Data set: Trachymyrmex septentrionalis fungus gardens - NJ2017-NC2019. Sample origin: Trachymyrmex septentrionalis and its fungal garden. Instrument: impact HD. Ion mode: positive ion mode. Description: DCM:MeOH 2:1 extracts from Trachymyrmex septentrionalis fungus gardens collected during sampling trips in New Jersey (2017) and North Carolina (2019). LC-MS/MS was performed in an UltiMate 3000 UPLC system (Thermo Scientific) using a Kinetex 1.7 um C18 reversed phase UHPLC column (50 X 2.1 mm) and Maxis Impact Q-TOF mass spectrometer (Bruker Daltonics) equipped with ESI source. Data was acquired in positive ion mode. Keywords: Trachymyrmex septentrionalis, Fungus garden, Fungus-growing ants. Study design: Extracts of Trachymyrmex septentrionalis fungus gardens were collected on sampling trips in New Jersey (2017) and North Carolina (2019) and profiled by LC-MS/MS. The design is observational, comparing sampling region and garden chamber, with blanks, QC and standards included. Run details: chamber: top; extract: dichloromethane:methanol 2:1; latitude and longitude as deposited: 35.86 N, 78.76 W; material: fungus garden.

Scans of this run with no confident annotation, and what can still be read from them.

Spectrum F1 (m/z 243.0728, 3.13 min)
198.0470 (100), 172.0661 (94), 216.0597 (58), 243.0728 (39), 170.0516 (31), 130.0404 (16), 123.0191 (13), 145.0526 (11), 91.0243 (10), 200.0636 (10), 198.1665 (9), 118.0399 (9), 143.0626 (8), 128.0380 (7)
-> Small ions: 123.0191 C5H3N2O2+.

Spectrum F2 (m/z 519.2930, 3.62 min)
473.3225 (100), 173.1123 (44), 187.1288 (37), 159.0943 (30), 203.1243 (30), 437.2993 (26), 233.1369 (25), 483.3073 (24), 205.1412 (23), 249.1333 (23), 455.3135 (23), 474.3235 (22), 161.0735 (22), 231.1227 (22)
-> Unknown.

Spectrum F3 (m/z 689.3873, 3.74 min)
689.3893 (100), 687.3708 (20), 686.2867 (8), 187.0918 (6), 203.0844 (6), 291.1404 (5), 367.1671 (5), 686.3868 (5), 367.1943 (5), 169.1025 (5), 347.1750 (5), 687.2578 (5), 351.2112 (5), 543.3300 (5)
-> Tentative composition C36H58NaO11+. This scan alone may not settle the call.

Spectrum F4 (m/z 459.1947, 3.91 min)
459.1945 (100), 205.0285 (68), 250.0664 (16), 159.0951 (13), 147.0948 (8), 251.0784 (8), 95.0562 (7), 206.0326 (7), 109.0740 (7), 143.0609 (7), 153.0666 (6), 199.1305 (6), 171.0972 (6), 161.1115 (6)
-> Small ions: 143.0609 C9H7N2+.

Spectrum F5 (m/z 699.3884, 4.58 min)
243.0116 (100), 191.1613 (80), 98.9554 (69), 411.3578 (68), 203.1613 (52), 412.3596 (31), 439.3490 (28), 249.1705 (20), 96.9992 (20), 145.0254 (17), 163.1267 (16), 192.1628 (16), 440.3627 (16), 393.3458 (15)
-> Unknown.

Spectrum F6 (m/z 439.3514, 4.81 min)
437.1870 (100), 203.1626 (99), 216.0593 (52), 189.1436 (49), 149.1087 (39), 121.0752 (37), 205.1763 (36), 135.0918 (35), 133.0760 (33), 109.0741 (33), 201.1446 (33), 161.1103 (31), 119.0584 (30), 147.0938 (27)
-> Small ions: 135.0918 C8H11N2+, 133.0760 C8H9N2+.

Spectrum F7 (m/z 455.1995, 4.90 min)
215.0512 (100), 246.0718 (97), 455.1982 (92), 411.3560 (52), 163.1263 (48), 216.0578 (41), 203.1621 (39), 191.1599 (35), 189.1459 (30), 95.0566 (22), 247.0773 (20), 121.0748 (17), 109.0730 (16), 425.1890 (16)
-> Neutral losses: CH2O to 425.1890.

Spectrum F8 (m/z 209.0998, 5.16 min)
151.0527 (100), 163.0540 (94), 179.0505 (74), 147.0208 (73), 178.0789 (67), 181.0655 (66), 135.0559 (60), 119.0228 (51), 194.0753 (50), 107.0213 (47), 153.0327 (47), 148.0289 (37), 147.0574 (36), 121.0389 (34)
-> Tentative composition C12H17OS+. This spectrum alone may not be enough to confirm it. Some main peaks are unassigned, so the spectrum may be mixed.

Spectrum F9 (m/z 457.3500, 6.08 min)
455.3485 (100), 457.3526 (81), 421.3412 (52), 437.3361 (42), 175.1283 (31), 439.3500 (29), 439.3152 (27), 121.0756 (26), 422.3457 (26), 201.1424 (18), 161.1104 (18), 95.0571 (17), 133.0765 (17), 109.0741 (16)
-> Small ions: 133.0765 C8H9N2+, 121.0756 C7H9N2+.

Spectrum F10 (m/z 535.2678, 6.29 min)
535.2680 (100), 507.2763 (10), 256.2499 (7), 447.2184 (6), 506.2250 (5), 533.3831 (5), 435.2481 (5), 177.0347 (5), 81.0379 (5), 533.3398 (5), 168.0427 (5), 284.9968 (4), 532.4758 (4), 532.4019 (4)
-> Tentative composition C30H40NaO7+. This scan alone may not settle the call.

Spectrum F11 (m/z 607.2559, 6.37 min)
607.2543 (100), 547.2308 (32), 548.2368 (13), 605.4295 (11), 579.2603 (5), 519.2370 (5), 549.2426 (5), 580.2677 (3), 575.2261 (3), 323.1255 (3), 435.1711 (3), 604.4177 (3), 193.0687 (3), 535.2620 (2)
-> Tentative composition C35H35N4O6+.

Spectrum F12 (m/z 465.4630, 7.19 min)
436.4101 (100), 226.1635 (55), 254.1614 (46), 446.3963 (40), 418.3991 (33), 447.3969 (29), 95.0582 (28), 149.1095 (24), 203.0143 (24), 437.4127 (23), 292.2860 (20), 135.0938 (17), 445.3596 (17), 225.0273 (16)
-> No confident match or formula.

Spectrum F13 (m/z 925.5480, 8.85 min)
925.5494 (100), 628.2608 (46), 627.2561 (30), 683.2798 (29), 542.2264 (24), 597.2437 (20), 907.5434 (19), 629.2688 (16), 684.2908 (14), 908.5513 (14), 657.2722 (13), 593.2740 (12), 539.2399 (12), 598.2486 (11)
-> Composition C55H74N4NaO7+; not identified further. This ion alone may not settle the call.
